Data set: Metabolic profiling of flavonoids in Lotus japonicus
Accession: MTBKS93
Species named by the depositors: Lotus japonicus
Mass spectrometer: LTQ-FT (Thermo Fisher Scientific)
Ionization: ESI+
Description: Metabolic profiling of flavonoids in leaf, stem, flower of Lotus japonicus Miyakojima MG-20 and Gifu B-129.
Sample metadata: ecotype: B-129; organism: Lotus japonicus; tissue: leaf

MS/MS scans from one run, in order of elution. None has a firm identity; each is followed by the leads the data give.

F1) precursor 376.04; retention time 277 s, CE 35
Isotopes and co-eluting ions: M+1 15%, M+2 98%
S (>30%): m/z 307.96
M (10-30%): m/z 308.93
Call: Tentative composition C15H17Cl3N3O2+. A better scan would help confirm this.

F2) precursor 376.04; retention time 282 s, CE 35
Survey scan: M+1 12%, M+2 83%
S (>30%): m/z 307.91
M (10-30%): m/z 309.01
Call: Tentative composition C15H17Cl3N3O2+. A better scan would help confirm this.

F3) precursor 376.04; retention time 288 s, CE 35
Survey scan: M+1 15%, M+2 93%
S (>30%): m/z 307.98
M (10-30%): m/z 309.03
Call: Tentative composition C15H17Cl3N3O2+. A better scan would help confirm this.

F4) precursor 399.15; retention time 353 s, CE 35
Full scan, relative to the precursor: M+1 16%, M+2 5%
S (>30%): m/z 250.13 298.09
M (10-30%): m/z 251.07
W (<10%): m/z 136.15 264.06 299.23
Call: [M]+ of C15H23N6O5S; best candidate, uncertain: S-adenosyl-L-methionine, C[S+](CCC(N)C(=O)O)CC1OC(n2cnc3c(N)ncnc32)C(O)C1O. Class: 5'-deoxyribonucleosides. A better scan would help confirm this. Confidence 0.64.
Structure candidates for C15H23N6O5S [M]+, most likely first: S-adenosyl-L-methionine, C[S+](CCC(N)C(=O)O)CC1OC(n2cnc3c(N)ncnc32)C(O)C1O, p=64% | C[S+](CCC(N)C(=O)O)C(O)C1OC(n2cnc3c(N)ncnc32)CC1O, p=4% | none of these, p=32%

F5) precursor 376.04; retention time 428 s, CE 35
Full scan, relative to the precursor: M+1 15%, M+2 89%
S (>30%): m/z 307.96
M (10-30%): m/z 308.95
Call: Composition C15H17Cl3N3O2+; not identified further. A better scan would help confirm this.

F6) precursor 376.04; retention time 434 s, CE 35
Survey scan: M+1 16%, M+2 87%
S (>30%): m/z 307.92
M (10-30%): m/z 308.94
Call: Composition C15H17Cl3N3O2+; not identified further. A better scan would help confirm this.

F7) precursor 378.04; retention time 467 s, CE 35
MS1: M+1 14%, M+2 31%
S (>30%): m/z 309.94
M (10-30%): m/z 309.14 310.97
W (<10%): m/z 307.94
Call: Composition C15H17Cl3N3O2+; not identified further. What was isolated is the M+2 isotope of that ion.

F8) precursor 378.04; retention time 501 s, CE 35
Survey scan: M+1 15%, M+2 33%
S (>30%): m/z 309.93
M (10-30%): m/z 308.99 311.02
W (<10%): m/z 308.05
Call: Tentative composition C15H17Cl3N3O2+. What was isolated is the M+2 isotope of that ion.

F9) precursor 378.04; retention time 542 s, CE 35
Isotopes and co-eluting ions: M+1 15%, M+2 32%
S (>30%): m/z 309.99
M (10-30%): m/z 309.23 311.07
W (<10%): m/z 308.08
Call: Composition C15H17Cl3N3O2+; not identified further. What was isolated is the M+2 isotope of that ion.

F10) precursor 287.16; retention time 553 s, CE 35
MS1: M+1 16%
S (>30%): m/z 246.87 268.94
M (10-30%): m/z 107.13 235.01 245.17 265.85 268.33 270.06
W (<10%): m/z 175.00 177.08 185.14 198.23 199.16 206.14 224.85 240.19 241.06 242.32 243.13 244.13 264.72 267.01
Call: Tentative composition C18H23O3+. The call may need more than this one scan.

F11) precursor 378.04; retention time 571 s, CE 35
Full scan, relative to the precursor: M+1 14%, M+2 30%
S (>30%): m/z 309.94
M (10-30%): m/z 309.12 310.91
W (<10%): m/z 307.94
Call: Tentative composition C15H17Cl3N3O2+. What was isolated is the M+2 isotope of that ion.

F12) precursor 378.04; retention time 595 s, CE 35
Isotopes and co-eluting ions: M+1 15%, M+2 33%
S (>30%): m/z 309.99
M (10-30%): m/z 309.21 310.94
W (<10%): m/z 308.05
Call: Composition C15H17Cl3N3O2+; not identified further. What was isolated is the M+2 isotope of that ion.

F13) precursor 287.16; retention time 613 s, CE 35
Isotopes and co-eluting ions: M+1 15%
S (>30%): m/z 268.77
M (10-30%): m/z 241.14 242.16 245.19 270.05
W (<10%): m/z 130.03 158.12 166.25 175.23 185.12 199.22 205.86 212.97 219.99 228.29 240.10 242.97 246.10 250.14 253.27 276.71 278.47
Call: Tentative composition C18H23O3+. The call may need more than this one scan.

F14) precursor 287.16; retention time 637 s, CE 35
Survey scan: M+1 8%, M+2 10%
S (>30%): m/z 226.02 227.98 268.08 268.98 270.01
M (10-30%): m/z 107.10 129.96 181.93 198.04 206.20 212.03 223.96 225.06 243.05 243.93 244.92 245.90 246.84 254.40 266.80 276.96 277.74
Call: Tentative composition C18H23O3+. The call may need more than this one scan.

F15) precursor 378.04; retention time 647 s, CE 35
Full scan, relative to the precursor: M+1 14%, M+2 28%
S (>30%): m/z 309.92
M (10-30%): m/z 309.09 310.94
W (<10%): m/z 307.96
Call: Composition C15H17Cl3N3O2+; not identified further. What was isolated is the M+2 isotope of that ion.

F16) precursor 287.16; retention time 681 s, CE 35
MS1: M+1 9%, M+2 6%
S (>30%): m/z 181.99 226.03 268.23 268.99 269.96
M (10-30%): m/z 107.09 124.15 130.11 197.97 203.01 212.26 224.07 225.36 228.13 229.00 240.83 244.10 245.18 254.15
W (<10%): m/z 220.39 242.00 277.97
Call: Tentative composition C18H23O3+. The call may need more than this one scan.

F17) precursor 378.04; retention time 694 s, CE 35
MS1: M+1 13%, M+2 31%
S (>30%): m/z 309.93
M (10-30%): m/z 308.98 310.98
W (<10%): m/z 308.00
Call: Tentative composition C15H17Cl3N3O2+. What was isolated is the M+2 isotope of that ion.

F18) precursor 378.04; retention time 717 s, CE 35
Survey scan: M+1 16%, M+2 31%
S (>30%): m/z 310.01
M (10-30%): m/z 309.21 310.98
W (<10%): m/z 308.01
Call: Tentative composition C15H17Cl3N3O2+. What was isolated is the M+2 isotope of that ion.

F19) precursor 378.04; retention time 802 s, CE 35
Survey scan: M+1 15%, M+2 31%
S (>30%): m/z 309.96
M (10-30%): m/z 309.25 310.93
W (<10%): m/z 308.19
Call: Tentative composition C15H17Cl3N3O2+. What was isolated is the M+2 isotope of that ion.

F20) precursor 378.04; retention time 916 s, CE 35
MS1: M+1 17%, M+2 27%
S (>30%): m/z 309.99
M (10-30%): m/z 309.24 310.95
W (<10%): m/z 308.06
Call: Tentative composition C15H17Cl3N3O2+. What was isolated is the M+2 isotope of that ion.

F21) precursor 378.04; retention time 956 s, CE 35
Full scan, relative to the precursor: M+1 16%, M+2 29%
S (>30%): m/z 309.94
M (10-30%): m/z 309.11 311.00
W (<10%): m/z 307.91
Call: Tentative composition C15H17Cl3N3O2+. What was isolated is the M+2 isotope of that ion.

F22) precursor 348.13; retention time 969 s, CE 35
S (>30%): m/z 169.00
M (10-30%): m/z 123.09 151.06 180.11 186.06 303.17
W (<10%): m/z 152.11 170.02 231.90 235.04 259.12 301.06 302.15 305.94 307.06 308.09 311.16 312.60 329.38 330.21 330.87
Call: Tentative composition C15H18N5O5+. The call may need more than this one scan. Confidence 0.64.
Structure candidates for C15H17N5O5 [M+H]+, most likely first: Kinetin Riboside, OCC1OC(n2cnc3c(NCc4ccco4)ncnc32)C(O)C1O, p=45% | none of these, p=55%
